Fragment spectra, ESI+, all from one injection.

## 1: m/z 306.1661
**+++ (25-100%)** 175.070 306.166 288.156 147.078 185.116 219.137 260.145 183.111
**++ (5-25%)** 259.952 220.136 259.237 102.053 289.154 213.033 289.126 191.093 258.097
Mass differences fit H2O to 288.156. Ranked ion formulas (unconfirmed): C12H24N3O6+, score 0.33. RT = 0.9 min

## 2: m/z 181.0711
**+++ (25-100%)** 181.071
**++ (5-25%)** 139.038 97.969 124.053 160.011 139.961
[M+H]+ of C7H8N4O2; best candidate, uncertain: Theophylline, Cn1c(=O)c2[nH]cnc2n(C)c1=O. RT = 1.6 min

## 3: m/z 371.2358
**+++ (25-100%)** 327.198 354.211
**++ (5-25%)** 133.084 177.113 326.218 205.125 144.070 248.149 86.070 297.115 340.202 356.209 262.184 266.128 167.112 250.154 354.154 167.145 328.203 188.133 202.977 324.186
Mass differences fit NH3 to 354.211. Low-mass fragments fit 167.145 C11H19O+. RT = 2.3 min

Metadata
Organism or sample type: Homo sapiens
MS platform: maXis
Preparation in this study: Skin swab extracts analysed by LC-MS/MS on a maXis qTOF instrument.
This injection: material: skin swab extract
Project: skin swabs
